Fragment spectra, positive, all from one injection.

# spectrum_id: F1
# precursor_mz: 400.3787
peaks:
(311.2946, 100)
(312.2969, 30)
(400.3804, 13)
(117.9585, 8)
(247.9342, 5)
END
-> Best ion formula, uncertain: C24H50NO3+. RT = 7.5 min

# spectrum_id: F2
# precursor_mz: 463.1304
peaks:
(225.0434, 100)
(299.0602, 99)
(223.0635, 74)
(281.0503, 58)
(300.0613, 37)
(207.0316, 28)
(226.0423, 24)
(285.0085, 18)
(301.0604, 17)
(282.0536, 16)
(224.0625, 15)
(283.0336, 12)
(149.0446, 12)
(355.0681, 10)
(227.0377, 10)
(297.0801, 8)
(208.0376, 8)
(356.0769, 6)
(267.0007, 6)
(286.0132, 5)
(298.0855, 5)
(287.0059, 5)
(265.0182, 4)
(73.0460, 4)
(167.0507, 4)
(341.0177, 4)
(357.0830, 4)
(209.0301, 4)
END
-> No formula scored well. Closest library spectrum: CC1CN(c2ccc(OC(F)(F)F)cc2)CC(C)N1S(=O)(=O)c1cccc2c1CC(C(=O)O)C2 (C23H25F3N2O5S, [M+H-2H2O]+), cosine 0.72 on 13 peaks; too weak to name it. RT = 7.7 min

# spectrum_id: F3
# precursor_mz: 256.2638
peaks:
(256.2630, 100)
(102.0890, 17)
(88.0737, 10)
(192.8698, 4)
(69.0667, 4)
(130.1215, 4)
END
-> C16H34NO+; most likely C16H33NO as [M+H]+. No structure assigned. RT = 7.8 min

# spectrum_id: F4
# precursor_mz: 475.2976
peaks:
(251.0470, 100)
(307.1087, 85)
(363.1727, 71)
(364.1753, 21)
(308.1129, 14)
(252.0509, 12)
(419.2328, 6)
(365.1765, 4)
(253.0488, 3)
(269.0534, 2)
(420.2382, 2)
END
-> C28H44O4P+; most likely C28H43O4P as [M+H]+. No structure assigned. RT = 8.2 min

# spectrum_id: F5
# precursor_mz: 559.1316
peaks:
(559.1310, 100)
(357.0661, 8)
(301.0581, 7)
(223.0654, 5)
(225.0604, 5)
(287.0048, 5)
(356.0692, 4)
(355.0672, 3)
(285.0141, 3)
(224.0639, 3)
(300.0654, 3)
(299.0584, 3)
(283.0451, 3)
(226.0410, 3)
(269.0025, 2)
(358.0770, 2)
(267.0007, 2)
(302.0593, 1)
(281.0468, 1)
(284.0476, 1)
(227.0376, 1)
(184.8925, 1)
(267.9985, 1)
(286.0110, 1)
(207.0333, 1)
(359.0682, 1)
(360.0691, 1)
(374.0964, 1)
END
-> Likely siloxane background ion. This scan alone may not settle the call. RT = 8.4 min

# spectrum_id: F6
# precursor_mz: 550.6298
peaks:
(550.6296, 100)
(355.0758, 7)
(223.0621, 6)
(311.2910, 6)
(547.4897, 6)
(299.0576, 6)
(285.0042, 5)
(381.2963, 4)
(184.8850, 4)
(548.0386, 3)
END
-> Likely siloxane background ion. RT = 8.5 min

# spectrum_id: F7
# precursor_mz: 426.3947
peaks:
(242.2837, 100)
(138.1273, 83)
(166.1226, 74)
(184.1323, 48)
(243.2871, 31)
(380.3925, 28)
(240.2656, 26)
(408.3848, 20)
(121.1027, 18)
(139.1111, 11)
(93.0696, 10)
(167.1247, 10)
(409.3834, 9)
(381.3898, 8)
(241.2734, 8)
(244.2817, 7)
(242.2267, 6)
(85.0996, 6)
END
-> Low-mass fragments fit 139.1111 C9H15O+, 138.1273 C9H16N+, 93.0696 C7H9+. No formula scored well. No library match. RT = 8.7 min

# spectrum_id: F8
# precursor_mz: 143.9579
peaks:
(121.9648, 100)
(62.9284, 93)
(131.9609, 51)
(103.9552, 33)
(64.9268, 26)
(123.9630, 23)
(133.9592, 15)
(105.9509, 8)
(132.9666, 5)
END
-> Likely inorganic or metal-containing ion. RT = 8.8 min

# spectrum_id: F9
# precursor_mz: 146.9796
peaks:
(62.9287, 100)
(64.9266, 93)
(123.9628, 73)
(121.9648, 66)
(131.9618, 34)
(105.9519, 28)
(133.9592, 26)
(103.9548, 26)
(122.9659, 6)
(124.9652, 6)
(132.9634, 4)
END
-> Likely inorganic or metal-containing ion. RT = 9.1 min

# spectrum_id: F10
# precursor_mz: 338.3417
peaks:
(97.1004, 100) (C7H13+)
(135.1164, 92) (C10H15+)
(338.3409, 88) (C22H44NO+ precursor)
(121.1003, 87) (C9H13+)
(83.0844, 73) (C6H11+)
(107.0841, 70)
(95.0847, 57) (C7H11+)
(149.1329, 55) (C11H17+ loss of C11H27NO)
(111.0787, 50)
(69.0693, 49) (C5H9+)
(128.1064, 44) (C7H14NO+)
(93.0692, 44) (C7H9+)
(100.0744, 43) (C5H10NO+)
(114.0897, 41)
(139.1114, 40) (C9H15O+ loss of C13H29N)
(303.3033, 38) (C22H39+ loss of H2O + NH3)
(109.1006, 37) (C8H13+)
(97.0641, 34) (C6H9O+)
(125.0956, 32) (C8H13O+)
(142.1224, 31) (C8H16NO+ loss of C14H28)
(321.3144, 30) (C22H41O+ loss of NH3)
(111.1158, 29) (C8H15+)
(81.0686, 28) (C6H9+)
(86.0583, 28)
(163.1462, 28)
(123.1153, 23)
(191.1793, 20)
(177.1625, 19) (C13H21+ loss of C9H23NO)
(184.1685, 18) (C11H22NO+ loss of C11H22)
(79.0525, 18)
(170.1529, 17) (C10H20NO+ loss of C12H24)
(85.0993, 17)
(98.1018, 16)
(153.1266, 15) (C10H17O+ loss of C12H27N)
(296.3326, 14)
(156.1383, 13) (C9H18NO+ loss of C13H26)
END
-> C22H44NO+; most likely C22H43NO as [M+H]+. No structure assigned. RT = 9.2 min

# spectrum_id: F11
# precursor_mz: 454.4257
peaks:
(270.3155, 100) (C18H40N+ loss of C10H16O3)
(166.1224, 84) (C10H16NO+)
(138.1269, 78) (C9H16N+)
(184.1319, 55) (C10H18NO2+)
(408.4176, 31) (C27H54NO+ loss of CH2O2)
(271.3173, 29)
(436.4154, 24)
(268.3004, 24)
(167.1265, 11)
(409.4238, 11)
(139.1315, 9)
(437.4213, 9)
(85.1008, 8) (C6H13+)
(121.0993, 7)
(269.3038, 7)
(93.0692, 6) (C7H9+)
(185.1373, 4)
(95.0827, 3)
(352.3551, 3)
(338.3424, 3)
(122.1041, 3)
(410.4221, 2)
(284.8157, 2)
(131.0827, 2)
END
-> Tentatively 10-(octadecylamino)-10-oxodecanoic acid, CCCCCCCCCCCCCCCCCCNC(=O)CCCCCCCCC(=O)O or a related isomer (C28H55NO3, [M+H]+). RT = 9.2 min.
Structure candidates for C28H55NO3 [M+H]+, most likely first: 0.69 10-(octadecylamino)-10-oxodecanoic acid, CCCCCCCCCCCCCCCCCCNC(=O)CCCCCCCCC(=O)O; 0.31 other

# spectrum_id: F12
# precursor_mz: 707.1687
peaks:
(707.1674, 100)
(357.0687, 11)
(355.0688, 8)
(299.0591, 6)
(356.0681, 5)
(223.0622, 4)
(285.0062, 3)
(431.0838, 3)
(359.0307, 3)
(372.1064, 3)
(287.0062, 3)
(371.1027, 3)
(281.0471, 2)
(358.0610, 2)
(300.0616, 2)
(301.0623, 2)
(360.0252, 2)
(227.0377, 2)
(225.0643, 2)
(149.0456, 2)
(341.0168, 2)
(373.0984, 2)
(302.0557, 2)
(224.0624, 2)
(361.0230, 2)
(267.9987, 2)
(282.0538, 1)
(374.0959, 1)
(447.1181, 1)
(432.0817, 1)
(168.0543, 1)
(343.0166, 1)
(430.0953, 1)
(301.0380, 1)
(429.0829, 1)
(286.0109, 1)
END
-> Likely siloxane background ion. This scan alone may not settle the call. RT = 9.4 min

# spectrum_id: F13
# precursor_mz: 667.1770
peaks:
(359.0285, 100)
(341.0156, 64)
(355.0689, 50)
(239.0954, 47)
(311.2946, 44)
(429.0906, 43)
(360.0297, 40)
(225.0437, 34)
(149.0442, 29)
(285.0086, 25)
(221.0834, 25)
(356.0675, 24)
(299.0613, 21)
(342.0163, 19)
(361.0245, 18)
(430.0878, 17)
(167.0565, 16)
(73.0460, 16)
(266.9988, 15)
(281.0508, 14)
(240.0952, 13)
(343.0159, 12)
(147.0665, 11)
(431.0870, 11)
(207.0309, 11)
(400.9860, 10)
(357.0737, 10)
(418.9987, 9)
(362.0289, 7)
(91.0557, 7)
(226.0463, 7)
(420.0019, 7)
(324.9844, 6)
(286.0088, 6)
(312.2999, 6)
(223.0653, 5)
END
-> Low-mass fragments fit 149.0442 C5H9O5+, 147.0665 C7H7N4+. No formula scored well. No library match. RT = 9.5 min

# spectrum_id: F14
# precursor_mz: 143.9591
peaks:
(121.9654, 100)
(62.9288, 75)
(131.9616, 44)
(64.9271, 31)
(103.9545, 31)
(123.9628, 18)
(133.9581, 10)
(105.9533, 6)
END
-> Likely inorganic or metal-containing ion. RT = 9.5 min

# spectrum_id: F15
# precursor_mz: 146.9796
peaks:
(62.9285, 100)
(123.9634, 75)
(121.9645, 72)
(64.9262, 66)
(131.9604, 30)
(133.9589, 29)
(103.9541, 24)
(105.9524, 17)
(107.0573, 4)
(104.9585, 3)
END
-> Likely inorganic or metal-containing ion. RT = 9.7 min

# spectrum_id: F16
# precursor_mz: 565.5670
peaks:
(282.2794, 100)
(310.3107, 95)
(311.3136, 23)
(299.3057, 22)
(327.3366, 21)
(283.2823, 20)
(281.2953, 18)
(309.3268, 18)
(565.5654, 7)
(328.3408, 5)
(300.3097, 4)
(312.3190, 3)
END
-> The ion is C36H73N2O2+. RT = 9.8 min

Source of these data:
Organism or sample type: Acinonyx jubatus
Acquired on: maXis
Preparation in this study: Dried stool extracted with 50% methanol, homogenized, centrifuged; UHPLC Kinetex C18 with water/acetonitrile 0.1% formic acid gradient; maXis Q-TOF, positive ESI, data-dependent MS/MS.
Sample: health: healthy; material: feces; time: day 9 of diet change
Title: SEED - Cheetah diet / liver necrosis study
Tags: cheetah, liver, diet, food, fecal
Accession: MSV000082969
